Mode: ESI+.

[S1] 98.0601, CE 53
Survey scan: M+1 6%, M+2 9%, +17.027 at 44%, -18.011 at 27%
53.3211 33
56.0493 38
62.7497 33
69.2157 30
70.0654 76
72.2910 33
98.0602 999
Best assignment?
Ion formula probably C5H8NO+. This scan alone may not settle the call. It comes off at 31.7 min.

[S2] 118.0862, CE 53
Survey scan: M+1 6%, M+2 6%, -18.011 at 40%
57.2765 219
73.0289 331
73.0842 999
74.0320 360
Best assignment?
Ion formula probably C5H12NO2+. Much of the strong signal is not assigned to this ion. It comes off at 31.6 min.

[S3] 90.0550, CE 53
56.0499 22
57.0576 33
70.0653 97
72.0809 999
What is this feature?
Composition C3H8NO2+; not identified further. Much of the strong signal is not assigned to this ion. The spectrum may be mixed. It comes off at 31.8 min.

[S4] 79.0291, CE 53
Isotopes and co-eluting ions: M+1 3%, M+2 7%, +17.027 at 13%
52.0186 999 C3H2N+ loss of HCN
66.0342 93
71.0030 78
74.8935 82
79.0294 122 C4H3N2+ precursor
Best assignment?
C4H3N2+; most likely C4H2N2 as [M+H]+. No structure assigned. It comes off at 31.7 min.
Structure candidates for C4H2N2 [M+H]+, most likely first: fumaronitrile, N#CC=CC#N, p=12%; something else, p=88%

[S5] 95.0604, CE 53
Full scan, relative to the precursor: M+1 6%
54.0343 999 C3H4N+ loss of C2H3N
55.0420 24
Identity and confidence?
Composition C5H7N2+; not identified further. It comes off at 31.7 min.

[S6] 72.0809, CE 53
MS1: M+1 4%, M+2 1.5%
55.0546 40 C4H7+ loss of NH3
56.0499 111 C3H6N+ loss of CH4
57.0577 351
57.6524 12
58.0747 12
70.0654 100
72.0809 999 C4H10N+ precursor
What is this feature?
Composition C4H10N+; not identified further. It comes off at 31.8 min.

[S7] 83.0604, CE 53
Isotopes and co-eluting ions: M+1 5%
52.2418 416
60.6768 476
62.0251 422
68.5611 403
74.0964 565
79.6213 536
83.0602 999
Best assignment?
Composition C4H7N2+; not identified further. This scan alone may not settle the call. Much of the strong signal is not assigned to this ion. It comes off at 31.7 min.

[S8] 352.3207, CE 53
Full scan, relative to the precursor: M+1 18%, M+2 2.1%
55.0545 86 C4H7+
56.0499 29
57.0576 39
67.0545 265 C5H7+
69.0700 56 C5H9+
70.0653 105 C4H8N+
72.0809 785 C4H10N+
79.0538 69 C6H7+
81.0700 160 C6H9+
90.0914 191 C4H12NO+
95.0855 82 C7H11+
153.8277 27
161.9624 28
307.2641 36 C20H35O2+ loss of C2H7N
352.3210 999 C22H42NO2+ precursor
Best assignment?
[M+H]+ of C22H41NO2; a weak lead is 2-(dimethylamino)ethyl (9Z,12Z)-octadeca-9,12-dienoate, CCCCCC=CCC=CCCCCCCCC(=O)OCCN(C)C or something close to it. Class: Fatty Acyls. It comes off at 31.7 min.
Structure candidates for C22H41NO2 [M+H]+, most likely first: 2-(dimethylamino)ethyl (9Z,12Z)-octadeca-9,12-dienoate, CCCCCC=CCC=CCCCCCCCC(=O)OCCN(C)C, p=56%; N-(1-hydroxybutan-2-yl)octadeca-9,12-dienamide, CCCCCC=CCC=CCCCCCCCC(=O)NC(CC)CO, p=5%; something else, p=39%

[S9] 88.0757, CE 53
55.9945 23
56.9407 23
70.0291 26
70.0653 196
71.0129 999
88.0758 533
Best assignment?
Composition C4H10NO+; not identified further. This scan alone may not settle the call. Much of the strong signal is not assigned to this ion. The spectrum may be mixed. It comes off at 31.7 min.

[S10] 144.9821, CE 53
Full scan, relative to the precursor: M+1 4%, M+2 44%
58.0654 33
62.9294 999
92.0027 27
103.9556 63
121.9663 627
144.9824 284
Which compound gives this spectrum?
Likely inorganic or metal-containing ion. It comes off at 31.7 min.

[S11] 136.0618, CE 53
55.8365 40
71.1101 47
92.0245 67 C4H2N3+ loss of CH4N2
108.7799 44
119.0354 248 C5H3N4+ loss of NH3
136.0620 999 C5H6N5+ precursor
Best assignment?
Composition C5H6N5+; not identified further. The spectrum may be mixed. It comes off at 31.7 min.

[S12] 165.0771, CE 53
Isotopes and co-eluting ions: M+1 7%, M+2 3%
54.0342 22 C3H4N+
55.0216 13
55.0294 20 C2H3N2+
59.0679 28
69.0449 71 C3H5N2+ loss of C4H4N2O
77.0915 78
81.0448 52 C4H5N2+ loss of C3H4N2O
82.9451 21
83.0602 17 C4H7N2+ loss of C3H2N2O
96.0554 35 C4H6N3+ loss of C3H3NO
103.0768 15
108.0559 74 C5H6N3+ loss of C2H3NO
110.0714 22 C5H8N3+ loss of C2HNO
114.8485 14
117.9622 14
124.0505 102 C5H6N3O+ loss of C2H3N
165.0772 999 C7H9N4O+ precursor
Best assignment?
Ion formula probably C7H9N4O+. Class: Imidazopyrimidines. It comes off at 31.8 min.

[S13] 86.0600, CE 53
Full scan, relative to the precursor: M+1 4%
58.0655 262 C3H8N+ loss of CO
68.2791 37
86.0601 999 C4H8NO+ precursor
Best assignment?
C4H8NO+; most likely C4H7NO as [M+H]+. No structure assigned. This scan alone may not settle the call. It comes off at 31.8 min.

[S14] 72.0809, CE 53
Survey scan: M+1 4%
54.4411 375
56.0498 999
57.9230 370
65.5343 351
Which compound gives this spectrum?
Composition C4H10N+; not identified further. This scan alone may not settle the call. It comes off at 31.7 min.

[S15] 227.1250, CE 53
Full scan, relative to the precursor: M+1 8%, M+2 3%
60.2379 52
82.2206 45
87.4760 47
87.6935 46
89.3206 47
104.7316 52
111.2936 48
114.0663 999 C4H8N3O+
125.6881 48
154.1597 52
175.6193 48
203.9991 48
213.3673 48
Annotation?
Composition C8H15N6O2+; not identified further. This scan alone may not settle the call. It comes off at 31.7 min.

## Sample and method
Instrument: Thermo Q Exactive Orbitrap
Run details: run type: pooled QC; sample source: Quality Control; treatment group: Quality Control; chromatography: HILIC; Merck SeQuant ZIC-HILIC (150 x 2.1 mm, 5 µm); material: Duodenum
Data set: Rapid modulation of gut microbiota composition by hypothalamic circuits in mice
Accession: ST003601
